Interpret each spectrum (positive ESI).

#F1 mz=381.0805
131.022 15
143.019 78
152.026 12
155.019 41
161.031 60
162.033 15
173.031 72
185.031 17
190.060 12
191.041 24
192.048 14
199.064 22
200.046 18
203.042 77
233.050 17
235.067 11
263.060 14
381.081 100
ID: Best ion formula, uncertain: C15H18NaO10+. This scan alone may not settle the call. It comes off at 14 s.

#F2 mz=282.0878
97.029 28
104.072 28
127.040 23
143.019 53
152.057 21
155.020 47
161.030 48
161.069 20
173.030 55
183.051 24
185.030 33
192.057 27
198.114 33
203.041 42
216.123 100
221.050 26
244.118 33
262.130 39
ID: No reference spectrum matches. Formula: undetermined. Fragments with one fitting formula: 127.040 C6H7O3+, 104.072 C4H10NO2+, 97.029 C5H5O2+. It comes off at 18 s.

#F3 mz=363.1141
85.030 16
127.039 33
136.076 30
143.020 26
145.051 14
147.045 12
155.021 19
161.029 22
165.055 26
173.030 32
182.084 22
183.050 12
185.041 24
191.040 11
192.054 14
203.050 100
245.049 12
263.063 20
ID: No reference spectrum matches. Formula: undetermined. Losses from the precursor: C6H12O6 to 183.050. Fragments with one fitting formula: 85.030 C4H5O2+. It comes off at 19 s.

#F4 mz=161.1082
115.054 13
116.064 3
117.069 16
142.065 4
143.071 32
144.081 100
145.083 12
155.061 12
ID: [M+H]+ of C10H12N2, probably Tryptamine, NCCc1c[nH]c2ccccc12. Likely class: Indoles and derivatives. It comes off at 80 s.
Candidates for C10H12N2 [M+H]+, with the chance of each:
Tryptamine, NCCc1c[nH]c2ccccc12 0.83
something else 0.17
Peak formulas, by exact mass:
115.054: C9H7+
144.081: C10H10N+

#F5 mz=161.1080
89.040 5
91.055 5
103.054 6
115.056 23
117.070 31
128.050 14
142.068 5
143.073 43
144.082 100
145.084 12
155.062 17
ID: [M+H]+ of C10H12N2, probably Tryptamine, NCCc1c[nH]c2ccccc12. Likely class: Indoles and derivatives. It comes off at 81 s.
Candidates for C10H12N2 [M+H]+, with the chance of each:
Tryptamine, NCCc1c[nH]c2ccccc12 0.83
something else 0.17
Peak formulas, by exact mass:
91.055: C7H7+
103.054: C8H7+
115.056: C9H7+
117.070: C9H9+
143.073: C10H9N+•
144.082: C10H10N+

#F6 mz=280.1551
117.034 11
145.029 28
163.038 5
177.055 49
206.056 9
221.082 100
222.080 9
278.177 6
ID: [M]+ of C15H22NO4, probably Feruloylcholine, COc1cc(C=CC(=O)OCC[N+](C)(C)C)ccc1O. Likely class: Cinnamic acids and derivatives. It comes off at 167 s.
Candidates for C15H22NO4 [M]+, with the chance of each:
Feruloylcholine, COc1cc(C=CC(=O)OCC[N+](C)(C)C)ccc1O 0.77
COc1ccc(C=CC(=O)OCC[N+](C)(C)C)cc1O 0.05
something else 0.18
Peak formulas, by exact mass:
117.034: C8H5O+
145.029: C9H5O2+
177.055: C10H9O3+ feruloyl acylium
221.082: C12H13O4+ from *CCOC(=O)C=Cc1ccc(O)c(OC)c1

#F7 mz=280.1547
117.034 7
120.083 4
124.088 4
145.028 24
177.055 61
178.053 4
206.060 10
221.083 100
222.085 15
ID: [M]+ of C15H22NO4, probably Feruloylcholine, COc1cc(C=CC(=O)OCC[N+](C)(C)C)ccc1O. Likely class: Cinnamic acids and derivatives. It comes off at 168 s.
Candidates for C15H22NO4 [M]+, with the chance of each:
Feruloylcholine, COc1cc(C=CC(=O)OCC[N+](C)(C)C)ccc1O 0.77
COc1ccc(C=CC(=O)OCC[N+](C)(C)C)cc1O 0.05
something else 0.18
Peak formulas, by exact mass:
117.034: C8H5O+
145.028: C9H5O2+
177.055: C10H9O3+ feruloyl acylium
221.083: C12H13O4+ from *CCOC(=O)C=Cc1ccc(O)c(OC)c1

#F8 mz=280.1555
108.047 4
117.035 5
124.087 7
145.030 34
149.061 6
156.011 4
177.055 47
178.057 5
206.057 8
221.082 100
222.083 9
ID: [M]+ of C15H22NO4, probably Feruloylcholine, COc1cc(C=CC(=O)OCC[N+](C)(C)C)ccc1O. Likely class: Cinnamic acids and derivatives. It comes off at 173 s.
Candidates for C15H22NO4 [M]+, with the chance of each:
Feruloylcholine, COc1cc(C=CC(=O)OCC[N+](C)(C)C)ccc1O 0.77
COc1ccc(C=CC(=O)OCC[N+](C)(C)C)cc1O 0.05
something else 0.18
Peak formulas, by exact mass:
117.035: C8H5O+
145.030: C9H5O2+
149.061: C9H9O2+ from *C=Cc1ccc(O)c(OC)c1
177.055: C10H9O3+ feruloyl acylium
221.082: C12H13O4+ from *CCOC(=O)C=Cc1ccc(O)c(OC)c1

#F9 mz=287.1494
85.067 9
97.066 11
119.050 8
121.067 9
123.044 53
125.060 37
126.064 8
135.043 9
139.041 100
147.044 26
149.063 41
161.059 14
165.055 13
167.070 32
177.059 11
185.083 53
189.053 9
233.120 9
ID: Ion C14H23O6+, likely [M+H]+ of C14H22O6; structure open. This scan alone may not settle the call. It comes off at 183 s.
Peak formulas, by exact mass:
119.050: C8H7O+
123.044: C7H7O2+
125.060: C7H9O2+
139.041: C7H7O3+
147.044: C9H7O2+
185.083: C9H13O4+
233.120: C14H17O3+

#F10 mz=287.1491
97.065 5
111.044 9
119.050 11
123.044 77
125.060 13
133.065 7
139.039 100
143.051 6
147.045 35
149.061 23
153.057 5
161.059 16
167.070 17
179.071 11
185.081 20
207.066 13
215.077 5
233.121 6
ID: Ion C14H23O6+, likely [M+H]+ of C14H22O6; structure open. This scan alone may not settle the call. It comes off at 184 s.
Peak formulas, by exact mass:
97.065: C6H9O+
119.050: C8H7O+
123.044: C7H7O2+
125.060: C7H9O2+
133.065: C9H9O+
139.039: C7H7O3+
147.045: C9H7O2+
149.061: C9H9O2+
167.070: C9H11O3+
185.081: C9H13O4+
207.066: C11H11O4+

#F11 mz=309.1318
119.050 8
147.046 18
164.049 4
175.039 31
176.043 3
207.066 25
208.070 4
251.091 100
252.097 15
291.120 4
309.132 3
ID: Ion C14H22NaO6+, likely [M+Na]+ of C14H22O6; structure open. This ion alone may not settle the call. It comes off at 188 s.
Peak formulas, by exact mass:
119.050: C8H7O+
207.066: C11H11O4+
309.132: C14H22NaO6+ precursor

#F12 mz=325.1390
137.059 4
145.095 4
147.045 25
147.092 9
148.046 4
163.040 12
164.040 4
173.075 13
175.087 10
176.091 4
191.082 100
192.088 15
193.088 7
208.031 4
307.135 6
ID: [M+H]+ of C15H20N2O6, probably Quinoxalinedione + 2Methyl +, Cc1cc2[nH]c(=O)c(=O)n(CC(O)C(O)C(O)CO)c2cc1C. Likely class: Diazanaphthalenes. It comes off at 191 s.
Candidates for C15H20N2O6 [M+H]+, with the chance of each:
Quinoxalinedione + 2Methyl +, Cc1cc2[nH]c(=O)c(=O)n(CC(O)C(O)C(O)CO)c2cc1C 0.76
Cc1cc2[nH]c(=O)c(=O)[nH]c2c(CC(O)C(O)C(O)CO)c1C 0.05
something else 0.19
Peak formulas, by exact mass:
147.045: C9H7O2+
147.092: C9H11N2+
163.040: C9H7O3+
175.087: C10H11N2O+
191.082: C10H11N2O2+ from *n1c(=O)c(=O)[nH]c2cc(C)c(C)cc21
192.088: C7H14NO5+

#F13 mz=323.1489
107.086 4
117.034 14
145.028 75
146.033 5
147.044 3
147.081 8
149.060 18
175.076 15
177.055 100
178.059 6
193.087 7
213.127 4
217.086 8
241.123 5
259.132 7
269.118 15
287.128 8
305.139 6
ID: Ion C17H23O6+, likely [M+H]+ of C17H22O6; structure open. It comes off at 196 s.
Peak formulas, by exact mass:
117.034: C8H5O+
145.028: C9H5O2+
147.081: C10H11O+
149.060: C9H9O2+
175.076: C11H11O2+
177.055: C10H9O3+
193.087: C11H13O3+
217.086: C13H13O3+
241.123: C16H17O2+
269.118: C17H17O3+
287.128: C17H19O4+
305.139: C17H21O5+

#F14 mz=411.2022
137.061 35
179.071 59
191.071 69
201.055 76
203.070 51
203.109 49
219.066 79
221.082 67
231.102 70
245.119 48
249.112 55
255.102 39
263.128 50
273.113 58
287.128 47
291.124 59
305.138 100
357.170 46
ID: Ion C21H31O8+, likely [M+H]+ of C21H30O8; structure open. It comes off at 214 s.
Peak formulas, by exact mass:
137.061: C8H9O2+
179.071: C10H11O3+
191.071: C11H11O3+
201.055: C12H9O3+
203.109: C13H15O2+
219.066: C12H11O4+
221.082: C12H13O4+
231.102: C14H15O3+
245.119: C15H17O3+
263.128: C15H19O4+
291.124: C16H19O5+
357.170: C21H25O5+

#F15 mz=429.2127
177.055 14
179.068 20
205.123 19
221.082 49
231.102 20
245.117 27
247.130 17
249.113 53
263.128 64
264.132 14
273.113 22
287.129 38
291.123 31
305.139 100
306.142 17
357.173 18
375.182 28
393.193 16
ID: Ion C21H33O9+, likely [M+H]+ of C21H32O9; structure open. It comes off at 214 s.

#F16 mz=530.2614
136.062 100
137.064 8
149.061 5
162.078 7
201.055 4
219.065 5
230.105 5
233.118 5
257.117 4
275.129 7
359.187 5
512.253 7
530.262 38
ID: Best ion formula, uncertain: C26H36N5O7+. It comes off at 220 s.
Peak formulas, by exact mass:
136.062: C5H6N5+
149.061: C9H9O2+
201.055: C12H9O3+
233.118: C14H17O3+
275.129: C16H19O4+
359.187: C21H27O5+
512.253: C26H34N5O6+
530.262: C26H36N5O7+ precursor

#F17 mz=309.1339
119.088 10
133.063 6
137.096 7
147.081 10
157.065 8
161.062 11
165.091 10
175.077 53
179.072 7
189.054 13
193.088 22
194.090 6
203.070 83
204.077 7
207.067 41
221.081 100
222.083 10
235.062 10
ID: Ion C16H21O6+, likely [M+H]+ of C16H20O6; structure open. It comes off at 222 s.
Peak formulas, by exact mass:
137.096: C9H13O+
147.081: C10H11O+
157.065: C11H9O+
175.077: C11H11O2+
179.072: C10H11O3+
193.088: C11H13O3+
207.067: C11H11O4+
221.081: C12H13O4+
235.062: C12H11O5+

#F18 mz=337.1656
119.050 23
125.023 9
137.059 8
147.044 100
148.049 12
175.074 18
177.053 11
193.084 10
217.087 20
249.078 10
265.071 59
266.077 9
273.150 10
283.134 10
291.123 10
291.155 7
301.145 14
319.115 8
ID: Ion C18H25O6+, likely [M+H]+ of C18H24O6; structure open. It comes off at 226 s.
Peak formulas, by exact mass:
119.050: C8H7O+
125.023: C6H5O3+
147.044: C9H7O2+
217.087: C13H13O3+
249.078: C13H13O5+
265.071: C13H13O6+
273.150: C17H21O3+
283.134: C18H19O3+
291.123: C16H19O5+
301.145: C18H21O4+

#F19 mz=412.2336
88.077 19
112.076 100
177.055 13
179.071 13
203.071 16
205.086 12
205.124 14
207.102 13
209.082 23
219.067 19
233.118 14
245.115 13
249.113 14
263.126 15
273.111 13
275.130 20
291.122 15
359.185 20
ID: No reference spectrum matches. Formula: undetermined. Fragments with one fitting formula: 112.076 C6H10NO+. It comes off at 232 s.

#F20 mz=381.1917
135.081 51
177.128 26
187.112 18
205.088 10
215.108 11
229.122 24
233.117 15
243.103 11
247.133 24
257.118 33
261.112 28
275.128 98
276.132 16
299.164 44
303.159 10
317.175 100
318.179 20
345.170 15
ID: Ion C20H29O7+, likely [M+H]+ of C20H28O7; structure open. Likely class: Prenol lipids. It comes off at 234 s.
Peak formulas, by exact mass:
135.081: C9H11O+
177.128: C12H17O+
187.112: C13H15O+
205.088: C12H13O3+
215.108: C14H15O2+
229.122: C15H17O2+
233.117: C14H17O3+
247.133: C15H19O3+
261.112: C15H17O4+
275.128: C16H19O4+
299.164: C19H23O3+
303.159: C18H23O4+
317.175: C19H25O4+
345.170: C20H25O5+

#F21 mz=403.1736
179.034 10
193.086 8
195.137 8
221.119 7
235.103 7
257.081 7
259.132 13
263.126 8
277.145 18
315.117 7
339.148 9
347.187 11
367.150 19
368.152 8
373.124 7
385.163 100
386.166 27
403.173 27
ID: Ion C20H28NaO7+, likely [M+Na]+ of C20H28O7; structure open. It comes off at 234 s.
Peak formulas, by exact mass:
179.034: C9H7O4+
195.137: C10H20NaO2+
221.119: C13H17O3+
257.081: C13H14NaO4+
259.132: C14H20NaO3+
263.126: C13H20NaO4+
277.145: C16H21O4+
385.163: C20H26NaO6+
403.173: C20H28NaO7+ precursor

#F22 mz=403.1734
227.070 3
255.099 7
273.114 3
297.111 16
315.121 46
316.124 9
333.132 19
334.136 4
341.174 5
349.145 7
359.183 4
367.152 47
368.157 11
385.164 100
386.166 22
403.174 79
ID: Best ion formula, uncertain: C20H28NaO7+. It comes off at 245 s.
Peak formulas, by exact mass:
297.111: C16H18NaO4+
315.121: C16H20NaO5+
333.132: C16H22NaO6+
341.174: C19H26NaO4+
385.164: C20H26NaO6+
403.174: C20H28NaO7+ precursor

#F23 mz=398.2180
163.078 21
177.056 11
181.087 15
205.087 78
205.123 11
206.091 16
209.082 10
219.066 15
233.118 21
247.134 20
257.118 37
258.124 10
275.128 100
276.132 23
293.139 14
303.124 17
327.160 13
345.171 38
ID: Ion C20H32NO7+, likely [M+NH4]+ of C20H28O7; structure open. It comes off at 245 s.
Peak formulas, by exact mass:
177.056: C10H9O3+
181.087: C10H13O3+
205.087: C12H13O3+
205.123: C13H17O2+
209.082: C11H13O4+
233.118: C14H17O3+
247.134: C15H19O3+
293.139: C16H21O5+
303.124: C17H19O5+
327.160: C20H23O4+
345.171: C20H25O5+

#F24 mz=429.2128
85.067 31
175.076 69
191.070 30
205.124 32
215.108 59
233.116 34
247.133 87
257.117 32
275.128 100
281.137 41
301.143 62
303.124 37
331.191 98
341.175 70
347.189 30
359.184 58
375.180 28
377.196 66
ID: Best ion formula, uncertain: C21H33O9+. This scan alone may not settle the call. It comes off at 246 s.

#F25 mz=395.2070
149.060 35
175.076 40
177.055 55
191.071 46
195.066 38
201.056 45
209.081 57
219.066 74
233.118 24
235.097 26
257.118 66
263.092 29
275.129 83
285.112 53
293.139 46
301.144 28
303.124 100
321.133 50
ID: Ion C21H31O7+, likely [M+H]+ of C21H30O7; structure open. It comes off at 246 s.
Peak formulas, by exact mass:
149.060: C9H9O2+
175.076: C11H11O2+
177.055: C10H9O3+
191.071: C11H11O3+
195.066: C10H11O4+
201.056: C12H9O3+
209.081: C11H13O4+
219.066: C12H11O4+
233.118: C14H17O3+
235.097: C13H15O4+
263.092: C14H15O5+
275.129: C16H19O4+
293.139: C16H21O5+
301.144: C18H21O4+

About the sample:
Source given for the study: food fermentation metagenome
Mass spectrometer: maXis
Preparation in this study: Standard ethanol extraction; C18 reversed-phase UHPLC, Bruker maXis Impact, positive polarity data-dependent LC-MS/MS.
Method: maXis Impact, C18 RP-UHPLC, positive mode LC-MS/MS
Material: Grain_mixtures_zoo_foods_other_plant
Extract: ethanol
Dose: 10 uL injection
Food description: Styrian Golding hops pellet
Project: GFOP - Food - Plate4 fermented
